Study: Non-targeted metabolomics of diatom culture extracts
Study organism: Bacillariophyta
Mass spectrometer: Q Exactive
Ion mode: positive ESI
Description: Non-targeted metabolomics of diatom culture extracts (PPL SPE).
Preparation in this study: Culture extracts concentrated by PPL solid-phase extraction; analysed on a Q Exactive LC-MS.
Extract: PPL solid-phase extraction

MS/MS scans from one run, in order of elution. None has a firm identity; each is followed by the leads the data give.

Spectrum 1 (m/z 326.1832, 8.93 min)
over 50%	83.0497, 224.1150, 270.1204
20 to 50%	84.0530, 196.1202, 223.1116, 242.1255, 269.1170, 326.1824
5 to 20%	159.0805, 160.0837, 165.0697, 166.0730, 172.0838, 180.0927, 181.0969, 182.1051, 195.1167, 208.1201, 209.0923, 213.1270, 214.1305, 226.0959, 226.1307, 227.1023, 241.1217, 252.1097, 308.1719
Ion formula C21H25O3+; adduct and structure open. What was isolated is the M+1 isotope of that ion.

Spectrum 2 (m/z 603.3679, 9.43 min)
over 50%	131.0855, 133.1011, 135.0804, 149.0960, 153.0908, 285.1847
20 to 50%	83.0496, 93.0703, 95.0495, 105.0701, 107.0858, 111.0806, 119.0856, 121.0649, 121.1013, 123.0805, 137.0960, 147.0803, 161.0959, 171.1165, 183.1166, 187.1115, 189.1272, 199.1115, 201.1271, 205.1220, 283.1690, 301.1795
Formula candidates: C38H51O6+, score 0.88. The first would be C38H50O6 as [M+H]+. Assuming C38H51O6+: assigned ions: 301.1795 C19H25O3+, 285.1847 C19H25O2+, 283.1690 C19H23O2+, 205.1220 C13H17O2+, 201.1271 C14H17O+, 199.1115 C14H15O+, 189.1272 C13H17O+, 187.1115 C13H15O+, 183.1166 C14H15+, 171.1165 C13H15+, 161.0959 C11H13O+, 153.0908 C9H13O2+, 147.0803 C10H11O+, 137.0960 C9H13O+, 131.0855 C10H11+, 121.0649 C8H9O+, 119.0856 C9H11+, 111.0806 C7H11O+, 107.0858 C8H11+, 105.0701 C8H9+, 95.0495 C6H7O+, 93.0703 C7H9+, 83.0496 C5H7O+.

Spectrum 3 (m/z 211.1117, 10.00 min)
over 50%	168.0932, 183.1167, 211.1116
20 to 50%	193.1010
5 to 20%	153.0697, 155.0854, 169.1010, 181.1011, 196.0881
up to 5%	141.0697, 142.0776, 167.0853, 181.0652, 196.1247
Tentative composition C15H15O+. This spectrum alone may not be enough to confirm it.
Fragment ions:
  153.0697 C12H9+ loss of C3H6O
  155.0854 C12H11+ loss of C3H4O
  168.0932 C13H12+•
  169.1010 C13H13+ loss of C2H2O
  181.1011 C14H13+ loss of CH2O
  183.1167 C14H15+ loss of CO
  193.1010 C15H13+ loss of H2O
  211.1116 precursor

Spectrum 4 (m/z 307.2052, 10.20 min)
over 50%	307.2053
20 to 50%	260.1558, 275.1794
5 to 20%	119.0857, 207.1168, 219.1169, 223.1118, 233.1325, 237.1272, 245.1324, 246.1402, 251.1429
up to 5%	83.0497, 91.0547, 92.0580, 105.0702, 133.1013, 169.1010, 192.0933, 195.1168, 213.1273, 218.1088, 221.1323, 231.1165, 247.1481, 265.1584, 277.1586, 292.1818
Tentative composition C22H27O+.
Fragment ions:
  83.0497 C5H7O+
  91.0547 C7H7+
  105.0702 C8H9+
  119.0857 C9H11+ loss of C13H16O
  169.1010 C13H13+ loss of C9H14O
  192.0933 C15H12+•
  195.1168 C15H15+ loss of C7H12O
  207.1168 C16H15+ loss of C6H12O
  213.1273 C15H17O+ loss of C7H10
  219.1169 C17H15+ loss of C5H12O
  221.1323 C17H17+ loss of C5H10O
  223.1118 C16H15O+ loss of C6H12
  233.1325 C18H17+ loss of C4H10O
  237.1272 C17H17O+ loss of C5H10
  245.1324 C19H17+ loss of C3H10O
  246.1402 C19H18+•
  247.1481 C19H19+ loss of C3H8O
  251.1429 C18H19O+ loss of C4H8
  260.1558 C20H20+•
  265.1584 C19H21O+ loss of C3H6
  275.1794 C21H23+ loss of CH4O
  277.1586 C20H21O+ loss of C2H6
  292.1818 C21H24O+•
  307.2053 precursor

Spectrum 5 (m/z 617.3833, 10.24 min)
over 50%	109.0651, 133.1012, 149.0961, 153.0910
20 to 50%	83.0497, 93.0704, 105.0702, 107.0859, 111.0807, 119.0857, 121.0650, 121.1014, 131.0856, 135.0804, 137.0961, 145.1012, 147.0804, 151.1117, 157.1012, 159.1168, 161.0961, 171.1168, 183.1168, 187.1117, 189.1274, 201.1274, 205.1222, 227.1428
Formula candidates: C39H53O6+, score 0.81. The first would be C39H52O6 as [M+H]+. Assuming C39H53O6+: fragment formulas: 227.1428 C16H19O+, 205.1222 C13H17O2+, 201.1274 C14H17O+, 189.1274 C13H17O+, 187.1117 C13H15O+, 183.1168 C14H15+, 171.1168 C13H15+, 161.0961 C11H13O+, 159.1168 C12H15+, 157.1012 C12H13+, 153.0910 C9H13O2+, 151.1117 C10H15O+, 147.0804 C10H11O+, 137.0961 C9H13O+, 131.0856 C10H11+, 121.0650 C8H9O+, 119.0857 C9H11+, 111.0807 C7H11O+, 109.0651 C7H9O+, 107.0859 C8H11+, 105.0702 C8H9+, 93.0704 C7H9+, 83.0497 C5H7O+. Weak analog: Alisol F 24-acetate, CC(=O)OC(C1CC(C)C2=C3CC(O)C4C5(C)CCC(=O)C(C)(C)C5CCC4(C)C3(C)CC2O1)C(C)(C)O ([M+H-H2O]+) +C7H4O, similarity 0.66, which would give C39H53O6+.

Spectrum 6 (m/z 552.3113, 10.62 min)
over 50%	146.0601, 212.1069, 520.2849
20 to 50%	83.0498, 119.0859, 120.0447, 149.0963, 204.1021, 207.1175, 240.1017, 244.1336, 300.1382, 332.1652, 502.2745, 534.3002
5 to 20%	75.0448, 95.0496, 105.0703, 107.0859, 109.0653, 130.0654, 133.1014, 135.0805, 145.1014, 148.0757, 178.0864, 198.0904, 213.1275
Neutral losses: H2O to 534.3002, CH4O to 520.2849. Formula candidates: C36H42NO4+, score 0.86. Assuming C36H42NO4+: fragments: 534.3002 C36H40NO3+, 520.2849 C35H38NO3+, 502.2745 C35H36NO2+, 332.1652 C22H22NO2+, 300.1382 C21H18NO+, 244.1336 C15H18NO2+, 240.1017 C15H14NO2+, 213.1275 C15H17O+, 212.1069 C14H14NO+, 207.1175 C16H15+, 204.1021 C12H14NO2+, 178.0864 C10H12NO2+, 148.0757 C9H10NO+, 146.0601 C9H8NO+, 130.0654 C9H8N+, 120.0447 C7H6NO+, 119.0859 C9H11+, 109.0653 C7H9O+, 107.0859 C8H11+, 105.0703 C8H9+, 95.0496 C6H7O+, 83.0498 C5H7O+, 75.0448 C3H7O2+.

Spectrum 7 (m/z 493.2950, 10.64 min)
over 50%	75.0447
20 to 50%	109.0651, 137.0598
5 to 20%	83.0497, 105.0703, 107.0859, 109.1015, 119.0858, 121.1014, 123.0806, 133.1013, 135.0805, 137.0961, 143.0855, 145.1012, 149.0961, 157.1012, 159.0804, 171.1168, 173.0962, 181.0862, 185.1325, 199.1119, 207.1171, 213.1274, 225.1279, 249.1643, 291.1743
Tentative composition C31H41O5+.
Fragment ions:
  75.0447 C3H7O2+
  83.0497 C5H7O+
  105.0703 C8H9+
  107.0859 C8H11+
  109.0651 C7H9O+
  109.1015 C8H13+
  119.0858 C9H11+
  137.0598 C8H9O2+
  137.0961 C9H13O+
  143.0855 C11H11+
  157.1012 C12H13+
  159.0804 C11H11O+
  171.1168 C13H15+
  173.0962 C12H13O+
  181.0862 C10H13O3+
  185.1325 C14H17+
  199.1119 C14H15O+
  207.1171 C16H15+
  213.1274 C15H17O+
  225.1279 C16H17O+
  249.1643 C19H21+
  291.1743 C21H23O+

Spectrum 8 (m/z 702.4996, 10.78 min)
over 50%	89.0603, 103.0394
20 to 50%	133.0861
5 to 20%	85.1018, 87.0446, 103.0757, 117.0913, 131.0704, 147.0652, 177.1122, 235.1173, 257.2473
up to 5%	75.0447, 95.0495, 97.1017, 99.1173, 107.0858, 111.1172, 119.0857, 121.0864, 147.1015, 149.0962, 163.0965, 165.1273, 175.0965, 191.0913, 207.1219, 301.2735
Tentatively CCCCCCCCCCCCOCCOCCOCCOCCOCCOCCOCCOCCOCCOCCOCC(=O)O or a related isomer (C34H68O13, [M+NH4]+).
Fragment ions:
  75.0447 C3H7O2+
  85.1018 C6H13+
  87.0446 C4H7O2+
  89.0603 C4H9O2+
  97.1017 C7H13+
  103.0394 C4H7O3+
  103.0757 C5H11O2+
  117.0913 C6H13O2+
  131.0704 C6H11O3+
  147.0652 C6H11O4+
  177.1122 C8H17O4+
  191.0913 C8H15O5+
  235.1173 C10H19O6+
  257.2473 C16H33O2+
  301.2735 C18H37O3+
Possible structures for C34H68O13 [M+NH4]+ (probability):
  CCCCCCCCCCCCOCCOCCOCCOCCOCCOCCOCCOCCOCCOCCOCC(=O)O 0.51
  other 0.49
